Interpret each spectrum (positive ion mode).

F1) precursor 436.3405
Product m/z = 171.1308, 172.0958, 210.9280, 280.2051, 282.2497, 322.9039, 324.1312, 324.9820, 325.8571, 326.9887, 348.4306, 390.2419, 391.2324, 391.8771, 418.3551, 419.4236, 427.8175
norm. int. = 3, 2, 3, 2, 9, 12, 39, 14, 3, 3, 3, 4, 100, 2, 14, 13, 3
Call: Ion formula probably C26H46NO4+. Much of the strong signal is not assigned to this ion. tR 37.9 min.

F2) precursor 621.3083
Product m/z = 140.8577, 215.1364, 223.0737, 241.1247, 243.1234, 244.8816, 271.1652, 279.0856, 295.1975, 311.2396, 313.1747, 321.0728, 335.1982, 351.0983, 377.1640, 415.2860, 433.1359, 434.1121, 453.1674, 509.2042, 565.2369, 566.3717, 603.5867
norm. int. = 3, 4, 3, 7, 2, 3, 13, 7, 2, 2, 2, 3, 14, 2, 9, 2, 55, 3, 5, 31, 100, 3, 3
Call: The ion is C33H51O7P2+. This scan alone may not settle the call. tR 38.9 min.

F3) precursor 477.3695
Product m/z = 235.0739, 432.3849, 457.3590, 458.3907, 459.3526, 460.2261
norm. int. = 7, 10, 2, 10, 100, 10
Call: Ion formula probably C28H49N2O4+. This scan alone may not settle the call. tR 38.4 min.

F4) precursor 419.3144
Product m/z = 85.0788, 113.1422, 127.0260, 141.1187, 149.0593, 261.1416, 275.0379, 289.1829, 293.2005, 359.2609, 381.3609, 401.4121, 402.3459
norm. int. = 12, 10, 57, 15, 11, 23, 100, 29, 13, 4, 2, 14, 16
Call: The ion is C26H43O4+. This scan alone may not settle the call. Much of the strong signal is not assigned to this ion. tR 37.8 min.

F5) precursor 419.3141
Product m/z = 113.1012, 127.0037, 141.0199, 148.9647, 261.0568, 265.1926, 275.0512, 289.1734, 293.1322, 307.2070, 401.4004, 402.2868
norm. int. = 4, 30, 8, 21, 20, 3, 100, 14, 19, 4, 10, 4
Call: The ion is C26H43O4+. This scan alone may not settle the call. Much of the strong signal is not assigned to this ion. tR 38.9 min.

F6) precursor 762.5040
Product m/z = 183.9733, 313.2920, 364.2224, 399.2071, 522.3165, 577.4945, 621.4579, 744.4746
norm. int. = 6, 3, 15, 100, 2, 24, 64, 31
assignment = -, -, C21H32O5+•, C24H32O3P+, -, -, -, C43H69O8P+•
Call: The ion is C43H73NO8P+. This scan alone may not settle the call. Confidence 0.97. tR 38.3 min.

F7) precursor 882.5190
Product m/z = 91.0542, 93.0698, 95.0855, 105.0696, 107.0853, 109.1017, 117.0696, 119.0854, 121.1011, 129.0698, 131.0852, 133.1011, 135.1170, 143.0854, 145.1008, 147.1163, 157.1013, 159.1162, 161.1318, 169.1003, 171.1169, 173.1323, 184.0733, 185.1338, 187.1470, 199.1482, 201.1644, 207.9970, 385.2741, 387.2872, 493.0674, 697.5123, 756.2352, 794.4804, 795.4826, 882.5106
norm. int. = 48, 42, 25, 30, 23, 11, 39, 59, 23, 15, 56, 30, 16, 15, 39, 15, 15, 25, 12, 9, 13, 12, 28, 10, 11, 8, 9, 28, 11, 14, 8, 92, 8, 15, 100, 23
assignment = C7H7+, C7H9+, C7H11+, C8H9+, C8H11+, C8H13+, C9H9+, C9H11+, C9H13+, C10H9+, C10H11+, C10H13+, C10H15+, C11H11+, C11H13+, C11H15+, C12H13+, C12H15+, C12H17+, C13H13+, C13H15+, C13H17+, C5H15NO4P+, -, C14H19+, C15H19+, C15H21+, -, C25H37O3+, C25H39O3+, -, -, -, -, -, -
Call: Ion formula probably C50H77NO10P+. Confidence 0.53. tR 38.6 min.

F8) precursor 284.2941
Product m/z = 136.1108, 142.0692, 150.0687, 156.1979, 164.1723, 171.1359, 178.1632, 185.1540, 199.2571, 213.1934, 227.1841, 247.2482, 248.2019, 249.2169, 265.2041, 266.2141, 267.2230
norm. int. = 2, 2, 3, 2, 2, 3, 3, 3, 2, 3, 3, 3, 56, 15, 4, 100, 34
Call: Ion formula probably C18H38NO+. Much of the strong signal is not assigned to this ion. tR 38.8 min.

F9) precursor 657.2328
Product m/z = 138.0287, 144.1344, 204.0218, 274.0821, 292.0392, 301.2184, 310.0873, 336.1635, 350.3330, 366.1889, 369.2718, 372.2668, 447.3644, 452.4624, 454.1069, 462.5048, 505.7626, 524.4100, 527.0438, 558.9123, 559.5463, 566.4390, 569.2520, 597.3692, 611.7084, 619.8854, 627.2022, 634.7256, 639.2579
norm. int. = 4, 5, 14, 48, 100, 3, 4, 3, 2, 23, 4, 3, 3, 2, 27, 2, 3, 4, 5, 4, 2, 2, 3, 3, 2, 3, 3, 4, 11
assignment = -, -, -, C15H14O5+•, -, -, C21H12NO2+, -, -, -, -, -, -, -, C15H22N2O14+•, -, -, -, -, -, -, -, -, -, -, -, -, -, -
Call: Ion formula probably C25H41N2O18+. This scan alone may not settle the call. Confidence 0.70. tR 38.7 min.

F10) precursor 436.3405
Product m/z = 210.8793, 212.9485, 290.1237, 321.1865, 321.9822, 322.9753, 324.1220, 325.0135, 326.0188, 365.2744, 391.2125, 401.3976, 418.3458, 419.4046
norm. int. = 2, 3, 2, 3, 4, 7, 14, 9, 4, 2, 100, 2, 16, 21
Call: Ion formula probably C26H46NO4+. This scan alone may not settle the call. Much of the strong signal is not assigned to this ion. tR 38.9 min.

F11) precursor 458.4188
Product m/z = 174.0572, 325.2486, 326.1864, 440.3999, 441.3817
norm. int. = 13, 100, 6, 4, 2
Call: The ion is C27H56NO4+. This scan alone may not settle the call. Much of the strong signal is not assigned to this ion. tR 39.1 min.

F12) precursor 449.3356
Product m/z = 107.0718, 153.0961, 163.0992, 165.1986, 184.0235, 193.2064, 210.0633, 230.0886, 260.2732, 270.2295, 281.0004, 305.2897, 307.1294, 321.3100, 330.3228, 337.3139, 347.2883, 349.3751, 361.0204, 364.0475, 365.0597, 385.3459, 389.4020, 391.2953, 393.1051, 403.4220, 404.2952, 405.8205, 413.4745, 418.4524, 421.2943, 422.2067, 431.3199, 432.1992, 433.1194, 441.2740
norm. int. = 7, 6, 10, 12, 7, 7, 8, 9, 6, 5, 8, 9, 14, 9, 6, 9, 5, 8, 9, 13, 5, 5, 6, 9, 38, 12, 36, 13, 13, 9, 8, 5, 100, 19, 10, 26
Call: Ion formula probably C26H45N2O4+. This scan alone may not settle the call. tR 38.0 min.

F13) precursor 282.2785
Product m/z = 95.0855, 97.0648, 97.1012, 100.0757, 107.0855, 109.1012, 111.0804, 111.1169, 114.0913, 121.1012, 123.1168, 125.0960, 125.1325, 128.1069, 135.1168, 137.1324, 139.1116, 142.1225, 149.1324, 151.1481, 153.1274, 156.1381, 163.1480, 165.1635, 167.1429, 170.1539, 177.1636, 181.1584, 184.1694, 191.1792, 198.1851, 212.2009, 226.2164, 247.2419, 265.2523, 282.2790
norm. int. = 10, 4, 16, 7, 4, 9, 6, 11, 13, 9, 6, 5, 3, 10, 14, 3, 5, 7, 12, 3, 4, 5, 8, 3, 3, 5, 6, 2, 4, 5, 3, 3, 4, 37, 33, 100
assignment = C7H11+, C6H9O+, C7H13+, C5H10NO+, C8H11+, C8H13+, C7H11O+, C8H15+, C6H12NO+, C9H13+, C9H15+, C8H13O+, C9H17+, C7H14NO+, C10H15+, C10H17+, C9H15O+, C8H16NO+, C11H17+, C11H19+, C10H17O+, C9H18NO+, -, C12H21+, C11H19O+, C10H20NO+, -, C12H21O+, C11H22NO+, -, C12H24NO+, C13H26NO+, C14H28NO+, C18H31+, C18H33O+, C18H36NO+ (precursor)
Call: Tentatively the lipid FA 18:1 amide (C18H35NO, [M+H]+). Confidence 0.53. tR 38.2 min.

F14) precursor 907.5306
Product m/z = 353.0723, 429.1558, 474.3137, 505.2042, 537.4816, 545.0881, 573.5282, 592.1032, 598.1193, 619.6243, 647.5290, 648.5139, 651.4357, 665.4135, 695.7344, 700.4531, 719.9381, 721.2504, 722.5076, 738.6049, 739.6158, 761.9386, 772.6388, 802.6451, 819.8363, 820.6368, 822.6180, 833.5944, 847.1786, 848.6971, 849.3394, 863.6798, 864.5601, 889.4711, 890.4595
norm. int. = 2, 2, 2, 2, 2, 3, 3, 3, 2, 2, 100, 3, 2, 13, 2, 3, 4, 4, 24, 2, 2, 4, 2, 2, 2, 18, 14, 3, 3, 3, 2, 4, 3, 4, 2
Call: Likely the lipid PI 40:8 (C49H79O13P, [M+H]+). This scan alone may not settle the call. Confidence 0.71. tR 39.0 min.

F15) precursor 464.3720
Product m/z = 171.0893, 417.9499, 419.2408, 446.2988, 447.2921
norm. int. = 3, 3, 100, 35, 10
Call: Ion formula probably C28H50NO4+. This scan alone may not settle the call. Much of the strong signal is not assigned to this ion. tR 39.0 min.

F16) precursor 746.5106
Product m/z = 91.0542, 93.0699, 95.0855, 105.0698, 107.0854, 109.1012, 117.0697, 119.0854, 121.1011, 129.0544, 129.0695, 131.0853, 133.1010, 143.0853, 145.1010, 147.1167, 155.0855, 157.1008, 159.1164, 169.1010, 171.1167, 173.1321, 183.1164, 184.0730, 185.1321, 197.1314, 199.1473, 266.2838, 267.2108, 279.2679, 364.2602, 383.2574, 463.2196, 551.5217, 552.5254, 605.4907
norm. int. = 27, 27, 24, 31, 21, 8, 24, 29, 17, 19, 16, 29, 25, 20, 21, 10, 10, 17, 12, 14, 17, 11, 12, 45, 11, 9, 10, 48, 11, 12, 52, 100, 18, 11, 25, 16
assignment = C7H7+, C7H9+, C7H11+, C8H9+, C8H11+, C8H13+, C9H9+, C9H11+, C9H13+, C6H9O3+, C10H9+, C10H11+, C10H13+, C11H11+, C11H13+, C11H15+, C12H11+, C12H13+, C12H15+, C13H13+, C13H15+, C13H17+, C14H15+, C5H15NO4P+, C14H17+, C15H17+, C15H19+, C18H36N+, C20H27+, C19H35O+, C18H39NO4P+, C25H35O3+, -, -, -, -
Call: Ion formula probably C43H73NO7P+. Confidence 0.68. tR 38.5 min.

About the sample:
Sample origin: Mus musculus
Mass spectrometer: LTQ Orbitrap Velos
Strain: C57BL/6J
Method: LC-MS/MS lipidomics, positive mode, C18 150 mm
Material: brain cortex
Time: 6 days
Treatment: West Nile virus E218A mutant
Extract: MPLEx chloroform/methanol, lipid phase
Dataset: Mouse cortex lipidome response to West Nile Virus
